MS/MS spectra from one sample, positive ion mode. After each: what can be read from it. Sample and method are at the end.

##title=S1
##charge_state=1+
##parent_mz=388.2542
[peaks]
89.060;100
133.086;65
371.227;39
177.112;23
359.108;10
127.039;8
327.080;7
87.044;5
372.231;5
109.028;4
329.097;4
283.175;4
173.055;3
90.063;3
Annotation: Likely Octaethylene glycol, OCCOCCOCCOCCOCCOCCOCCOCCO (C16H34O9, [M+NH4]+). Likely class: Organooxygen compounds. It comes off at 2.7 min.
Candidates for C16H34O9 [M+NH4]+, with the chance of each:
- 0.89 Octaethylene glycol, OCCOCCOCCOCCOCCOCCOCCOCCO
- 0.11 not listed
Annotated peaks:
- 371.227 C16H35O9+ (loss of NH3)
- 177.112 C8H17O4+ (piece *CCOCCOCCOCCO)
- 133.086 C6H13O3+ (piece *CCOCCOCCO)
- 127.039 C6H7O3+
- 89.060 C4H9O2+ (piece *CCOCCO)
- 87.044 C4H7O2+

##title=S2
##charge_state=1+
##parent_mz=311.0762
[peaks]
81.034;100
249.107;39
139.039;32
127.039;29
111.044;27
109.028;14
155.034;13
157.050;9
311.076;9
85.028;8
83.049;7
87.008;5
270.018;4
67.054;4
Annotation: Likely formula C14H14O8 ([M+H]+, ion C14H15O8+). It comes off at 2.7 min.
Annotated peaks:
- 311.076 C14H15O8+ precursor
- 157.050 C7H9O4+
- 155.034 C7H7O4+
- 139.039 C7H7O3+
- 127.039 C6H7O3+
- 111.044 C6H7O2+
- 109.028 C6H5O2+
- 87.008 C3H3O3+
- 85.028 C4H5O2+
- 83.049 C5H7O+
- 81.034 C5H5O+
- 67.054 C5H7+

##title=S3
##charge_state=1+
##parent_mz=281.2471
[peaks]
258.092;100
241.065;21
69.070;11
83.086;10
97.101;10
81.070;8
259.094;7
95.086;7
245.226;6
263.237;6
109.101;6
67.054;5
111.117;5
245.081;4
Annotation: Ion formula C18H33O2+; adduct and structure open. Much of the strong signal is not assigned to this ion. It comes off at 2.7 min.

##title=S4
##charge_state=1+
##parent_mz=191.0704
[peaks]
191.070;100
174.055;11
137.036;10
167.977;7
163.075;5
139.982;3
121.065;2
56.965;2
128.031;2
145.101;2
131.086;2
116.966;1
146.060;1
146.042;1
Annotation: Ion formula C11H11O3+; adduct and structure open. This scan alone may not settle the call. It comes off at 2.7 min.

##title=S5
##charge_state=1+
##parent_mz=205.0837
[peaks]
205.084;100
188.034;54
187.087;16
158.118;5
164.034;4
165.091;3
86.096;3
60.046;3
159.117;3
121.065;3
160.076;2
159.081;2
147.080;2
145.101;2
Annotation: Ion formula probably C10H14NaO3+. It comes off at 2.8 min.

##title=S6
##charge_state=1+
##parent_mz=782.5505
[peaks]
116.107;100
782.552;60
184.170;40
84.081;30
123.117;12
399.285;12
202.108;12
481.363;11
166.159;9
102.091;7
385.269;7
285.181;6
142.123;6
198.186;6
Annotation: Fragments with one fitting formula: 166.159 C11H20N+, 142.123 C8H16NO+, 123.117 C9H15+, 116.107 C6H14NO+, 102.091 C5H12NO+, 84.081 C5H10N+. Possible markers: 84.081 (lysine or pipecolate immonium). It comes off at 2.8 min.

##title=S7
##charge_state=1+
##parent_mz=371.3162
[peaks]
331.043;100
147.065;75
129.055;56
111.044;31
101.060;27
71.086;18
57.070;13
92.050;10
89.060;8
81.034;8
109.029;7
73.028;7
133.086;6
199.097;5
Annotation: Likely formula C22H42O4 ([M+H]+, ion C22H43O4+). Likely class: Fatty Acyls. It comes off at 2.8 min.
Candidates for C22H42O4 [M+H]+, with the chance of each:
- 0.30 Di(2-ethylhexyl) adipate, CCCCC(CC)COC(=O)CCCCC(=O)OCC(CC)CCCC
- 0.09 Dioctyl adipate, CCCCCCCCOC(=O)CCCCC(=O)OCCCCCCCC
- 0.61 not listed
Annotated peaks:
- 147.065 C6H11O4+
- 129.055 C6H9O3+
- 111.044 C6H7O2+
- 109.029 C6H5O2+
- 101.060 C5H9O2+
- 81.034 C5H5O+
- 73.028 C3H5O2+
- 71.086 C5H11+
- 57.070 C4H9+

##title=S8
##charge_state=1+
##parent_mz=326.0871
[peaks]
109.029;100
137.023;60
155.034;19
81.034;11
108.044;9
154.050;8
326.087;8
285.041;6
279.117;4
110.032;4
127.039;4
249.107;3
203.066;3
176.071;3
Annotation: Ion formula probably C14H16NO8+. It comes off at 2.8 min.
Annotated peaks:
- 326.087 C14H16NO8+ precursor
- 155.034 C7H7O4+
- 154.050 C7H8NO3+
- 137.023 C7H5O3+
- 109.029 C6H5O2+
- 108.044 C6H6NO+
- 81.034 C5H5O+

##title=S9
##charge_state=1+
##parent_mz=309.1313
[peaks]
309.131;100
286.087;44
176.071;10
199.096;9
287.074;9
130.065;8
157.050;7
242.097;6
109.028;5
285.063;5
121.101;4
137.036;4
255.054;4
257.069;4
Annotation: Ion formula probably C14H22NaO6+. Another ion of the same compound would help confirm this. It comes off at 2.8 min.

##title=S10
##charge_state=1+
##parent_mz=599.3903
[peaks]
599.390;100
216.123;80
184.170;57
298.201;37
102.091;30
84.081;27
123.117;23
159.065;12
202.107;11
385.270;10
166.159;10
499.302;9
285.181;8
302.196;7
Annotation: Formula candidates: C31H55N2O9+ 0.65. Under C31H55N2O9+: fragments: 499.302 C25H43N2O8+, 385.270 C20H37N2O5+, 302.196 C15H28NO5+, 298.201 C16H28NO4+, 285.181 C14H25N2O4+, 216.123 C10H18NO4+, 202.107 C9H16NO4+, 184.170 C11H22NO+, 166.159 C11H20N+, 159.065 C7H11O4+, 123.117 C9H15+, 102.091 C5H12NO+, 84.081 C5H10N+. It comes off at 2.8 min.

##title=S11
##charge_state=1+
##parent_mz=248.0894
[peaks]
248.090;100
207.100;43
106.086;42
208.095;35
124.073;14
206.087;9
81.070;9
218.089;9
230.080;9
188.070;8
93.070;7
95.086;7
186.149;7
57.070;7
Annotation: Ion formula probably C11H15NNaO4+. This scan alone may not settle the call. It comes off at 2.8 min.
Annotated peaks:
- 248.090 C11H15NNaO4+ precursor
- 188.070 C11H10NO2+ (loss of H5NaO2)
- 124.073 C5H11NNaO+
- 106.086 C4H12NO2+
- 95.086 C7H11+
- 93.070 C7H9+
- 81.070 C6H9+
- 57.070 C4H9+

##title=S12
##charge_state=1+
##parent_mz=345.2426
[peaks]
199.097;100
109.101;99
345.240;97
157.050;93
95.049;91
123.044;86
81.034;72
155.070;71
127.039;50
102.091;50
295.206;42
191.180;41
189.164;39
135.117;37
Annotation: Fragments with one fitting formula: 155.070 C8H11O3+, 135.117 C10H15+, 127.039 C6H7O3+, 123.044 C7H7O2+, 109.101 C8H13+, 102.091 C5H12NO+, 95.049 C6H7O+, 81.034 C5H5O+. It comes off at 2.8 min.

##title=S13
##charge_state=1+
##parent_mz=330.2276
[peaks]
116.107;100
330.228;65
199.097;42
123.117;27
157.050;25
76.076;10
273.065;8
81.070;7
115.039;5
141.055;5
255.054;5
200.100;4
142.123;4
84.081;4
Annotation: Ion formula probably C17H32NO5+. It comes off at 2.8 min.
Annotated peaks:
- 330.228 C17H32NO5+ precursor
- 199.097 C10H15O4+
- 157.050 C7H9O4+
- 141.055 C7H9O3+
- 123.117 C9H15+
- 116.107 C6H14NO+
- 115.039 C5H7O3+
- 81.070 C6H9+
- 76.076 C3H10NO+

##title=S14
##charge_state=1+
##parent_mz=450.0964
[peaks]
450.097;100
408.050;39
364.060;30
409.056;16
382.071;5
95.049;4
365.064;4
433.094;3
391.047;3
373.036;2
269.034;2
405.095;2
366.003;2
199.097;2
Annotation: Formula candidates: C19H20N3O8S+ 0.85. Top candidate: [M+H]+ of C19H19N3O8S. Under C19H20N3O8S+: assigned ions: 408.050 C16H14N3O8S+, 382.071 C15H16N3O7S+, 366.003 C13H8N3O8S+, 364.060 C15H14N3O6S+, 269.034 C8H13O8S+, 199.097 C10H15O4+, 95.049 C6H7O+. Neutral losses: C3H6 to 408.050. It comes off at 2.8 min.

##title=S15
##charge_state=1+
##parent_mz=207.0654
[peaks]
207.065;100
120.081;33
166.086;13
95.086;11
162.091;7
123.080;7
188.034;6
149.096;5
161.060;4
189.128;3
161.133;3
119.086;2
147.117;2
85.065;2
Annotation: Neutral losses: CH2O2 to 161.060. Fragments with one fitting formula: 119.086 C9H11+, 85.065 C5H9O+. It comes off at 2.9 min.

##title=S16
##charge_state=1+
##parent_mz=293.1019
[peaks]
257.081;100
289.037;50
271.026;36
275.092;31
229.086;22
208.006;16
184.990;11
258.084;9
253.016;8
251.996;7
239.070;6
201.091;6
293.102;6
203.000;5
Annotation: [M+H]+ of C15H16O6; best candidate, uncertain: Altenuene, COc1cc(O)c2c(c1)C1=CC(O)C(O)CC1(C)OC2=O. Likely class: Benzopyrans. It comes off at 2.9 min.
Candidates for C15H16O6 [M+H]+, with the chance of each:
- 0.58 Altenuene, COc1cc(O)c2c(c1)C1=CC(O)C(O)CC1(C)OC2=O
- 0.42 not listed
Annotated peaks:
- 293.102 C15H17O6+ precursor
- 275.092 C15H15O5+ (loss of H2O)
- 257.081 C15H13O4+ (loss of 2 H2O)
- 239.070 C15H11O3+ (loss of 3 H2O)
- 229.086 C14H13O3+ (loss of CH2O2 + H2O)
- 201.091 C13H13O2+ (loss of C2H4O4)

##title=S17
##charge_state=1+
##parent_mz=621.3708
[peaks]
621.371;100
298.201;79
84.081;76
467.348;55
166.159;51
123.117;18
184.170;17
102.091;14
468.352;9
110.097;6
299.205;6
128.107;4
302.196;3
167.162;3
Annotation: Formula candidates: C28H53N4O11+ 0.18. Fragments with one fitting formula: 166.159 C11H20N+, 123.117 C9H15+, 110.097 C7H12N+, 102.091 C5H12NO+, 84.081 C5H10N+. Possible markers: 84.081 (lysine or pipecolate immonium). It comes off at 2.9 min.

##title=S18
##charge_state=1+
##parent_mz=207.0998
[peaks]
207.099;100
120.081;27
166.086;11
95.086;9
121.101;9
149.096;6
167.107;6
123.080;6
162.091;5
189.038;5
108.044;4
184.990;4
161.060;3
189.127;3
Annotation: Fragments with one fitting formula: 162.091 C10H12NO+, 149.096 C10H13O+, 123.080 C8H11O+, 121.101 C9H13+, 95.086 C7H11+. It comes off at 2.9 min.

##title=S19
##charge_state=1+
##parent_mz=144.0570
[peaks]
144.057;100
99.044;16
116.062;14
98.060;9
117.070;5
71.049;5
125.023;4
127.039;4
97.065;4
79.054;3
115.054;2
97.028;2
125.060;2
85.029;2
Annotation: Neutral losses: CO to 116.062. Fragments with one fitting formula: 115.054 C9H7+, 79.054 C6H7+. It comes off at 2.9 min.

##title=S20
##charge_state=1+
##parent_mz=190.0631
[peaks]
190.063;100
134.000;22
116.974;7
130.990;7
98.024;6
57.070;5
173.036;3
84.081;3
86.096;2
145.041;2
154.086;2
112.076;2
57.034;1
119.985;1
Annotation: Likely formula C8H12ClNO2 ([M+H]+, ion C8H13ClNO2+). It comes off at 2.9 min.
Annotated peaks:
- 190.063 C8H13ClNO2+ precursor
- 173.036 C8H10ClO2+ (loss of NH3)
- 154.086 C8H12NO2+ (loss of HCl)
- 145.041 C7H10ClO+ (loss of CH3NO)
- 134.000 C4H5ClNO2+ (loss of C4H8)
- 130.990 C5H4ClO2+ (loss of C3H9N)
- 119.985 C3H3ClNO2+ (loss of C5H10)
- 116.974 C4H2ClO2+ (loss of C4H11N)
- 112.076 C6H10NO+ (loss of C2H3ClO)
- 98.024 C4H4NO2+ (loss of C4H9Cl)
- 86.096 C5H12N+
- 84.081 C5H10N+
- 57.070 C4H9+
- 57.034 C3H5O+

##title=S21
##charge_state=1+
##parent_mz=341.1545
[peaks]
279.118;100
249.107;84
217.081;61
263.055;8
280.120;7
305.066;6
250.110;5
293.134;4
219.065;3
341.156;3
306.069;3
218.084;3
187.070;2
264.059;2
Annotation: Likely formula C11H22N6O5 ([M+Na]+, ion C11H22N6NaO5+). It comes off at 2.9 min.
Candidates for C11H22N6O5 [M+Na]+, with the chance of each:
- 0.20 COCNc1nc(N(CO)COC)nc(N(CO)COC)n1
- 0.17 COCN(CO)c1nc(NCO)nc(N(COC)COC)n1
- 0.63 not listed
Annotated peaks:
- 341.156 C11H22N6NaO5+ precursor
- 293.134 C10H18N6NaO3+ (loss of CH4O2)
- 279.118 C9H16N6NaO3+ (loss of C2H6O2)
- 249.107 C8H14N6NaO2+ (loss of C3H8O3)
- 217.081 C6H11N5O4+•

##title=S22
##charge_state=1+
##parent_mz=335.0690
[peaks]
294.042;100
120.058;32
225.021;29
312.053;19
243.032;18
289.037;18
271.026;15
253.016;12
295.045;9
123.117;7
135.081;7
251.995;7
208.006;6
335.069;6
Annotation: Fragments with one fitting formula: 135.081 C9H11O+, 123.117 C9H15+. It comes off at 3.0 min.

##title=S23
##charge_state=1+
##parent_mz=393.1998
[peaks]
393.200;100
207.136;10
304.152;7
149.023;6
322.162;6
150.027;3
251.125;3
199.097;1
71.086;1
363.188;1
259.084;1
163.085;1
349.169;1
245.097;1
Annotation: Ion formula probably C18H30N2NaO6+. It comes off at 3.0 min.
Annotated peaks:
- 393.200 C18H30N2NaO6+ precursor
- 363.188 C17H28N2NaO5+ (loss of CH2O)
- 322.162 C15H25NNaO5+ (loss of C3H5NO)
- 304.152 C15H23NNaO4+ (loss of C3H7NO2)
- 251.125 C12H20NaO4+
- 207.136 C11H20NaO2+
- 199.097 C10H15O4+
- 163.085 C7H12N2NaO+
- 149.023 C8H5O3+
- 71.086 C5H11+

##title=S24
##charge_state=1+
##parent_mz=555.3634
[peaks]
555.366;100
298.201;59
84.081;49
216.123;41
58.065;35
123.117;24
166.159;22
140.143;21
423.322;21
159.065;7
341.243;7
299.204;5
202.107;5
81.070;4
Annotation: Likely formula C29H50N2O8 ([M+H]+, ion C29H51N2O8+). It comes off at 3.0 min.
Annotated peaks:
- 555.366 C29H51N2O8+ precursor
- 423.322 C24H43N2O4+
- 341.243 C18H33N2O4+
- 298.201 C16H28NO4+
- 216.123 C10H18NO4+
- 202.107 C9H16NO4+
- 166.159 C11H20N+
- 159.065 C7H11O4+
- 140.143 C9H18N+
- 123.117 C9H15+
- 84.081 C5H10N+
- 81.070 C6H9+
- 58.065 C3H8N+

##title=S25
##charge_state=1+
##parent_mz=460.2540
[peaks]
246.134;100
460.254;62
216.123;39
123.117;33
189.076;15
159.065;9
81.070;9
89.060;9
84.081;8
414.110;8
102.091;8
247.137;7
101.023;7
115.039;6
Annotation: Likely formula C22H37NO9 ([M+H]+, ion C22H38NO9+). It comes off at 3.0 min.
Candidates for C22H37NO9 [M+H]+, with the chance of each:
- 0.20 COC(=O)CCC(=O)OC1CC(C)(C)N(CCOC(=O)CCC(=O)OCCO)C(C)(C)C1 (in silico)
- 0.80 not listed
Annotated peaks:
- 460.254 C22H38NO9+ precursor
- 246.134 C11H20NO5+
- 216.123 C10H18NO4+
- 189.076 C8H13O5+
- 159.065 C7H11O4+
- 123.117 C9H15+
- 115.039 C5H7O3+
- 102.091 C5H12NO+
- 101.023 C4H5O3+
- 89.060 C4H9O2+
- 84.081 C5H10N+
- 81.070 C6H9+

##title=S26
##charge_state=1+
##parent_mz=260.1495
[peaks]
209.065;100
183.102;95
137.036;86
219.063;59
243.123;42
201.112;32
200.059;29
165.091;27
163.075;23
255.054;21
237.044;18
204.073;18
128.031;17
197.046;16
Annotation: Likely formula C12H18O5 ([M+NH4]+, ion C12H22NO5+). Much of the strong signal is not assigned to this ion. It comes off at 3.1 min.

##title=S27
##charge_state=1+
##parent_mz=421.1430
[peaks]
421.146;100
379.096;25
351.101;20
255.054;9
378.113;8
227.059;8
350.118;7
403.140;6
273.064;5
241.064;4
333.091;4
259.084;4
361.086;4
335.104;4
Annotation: Neutral losses: C3H6 to 379.096. It comes off at 3.1 min.

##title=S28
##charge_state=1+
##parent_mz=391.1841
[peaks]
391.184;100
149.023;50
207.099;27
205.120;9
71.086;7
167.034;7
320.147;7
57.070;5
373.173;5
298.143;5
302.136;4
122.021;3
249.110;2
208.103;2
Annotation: Likely formula C18H28N2O6 ([M+Na]+, ion C18H28N2NaO6+). This scan alone may not settle the call. It comes off at 3.1 min.
Annotated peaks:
- 391.184 C18H28N2NaO6+ precursor
- 373.173 C18H26N2NaO5+ (loss of H2O)
- 320.147 C15H23NNaO5+ (loss of C3H5NO)
- 302.136 C15H21NNaO4+ (loss of C3H7NO2)
- 249.110 C12H18NaO4+
- 207.099 C10H16NaO3+
- 205.120 C11H18NaO2+
- 167.034 C8H7O4+
- 149.023 C8H5O3+
- 122.021 C4H5NNaO2+
- 71.086 C5H11+
- 57.070 C4H9+

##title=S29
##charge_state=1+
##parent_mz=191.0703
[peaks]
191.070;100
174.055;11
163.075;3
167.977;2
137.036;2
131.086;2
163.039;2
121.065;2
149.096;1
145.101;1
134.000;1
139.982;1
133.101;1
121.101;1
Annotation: Ion formula probably C11H11O3+. This scan alone may not settle the call. It comes off at 3.1 min.

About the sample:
Organism or sample type: Alternaria
Instrument: Q Exactive
Run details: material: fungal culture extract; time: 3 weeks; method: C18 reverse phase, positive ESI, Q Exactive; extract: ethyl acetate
Title: Chemical and Genetic Fungal Diversity
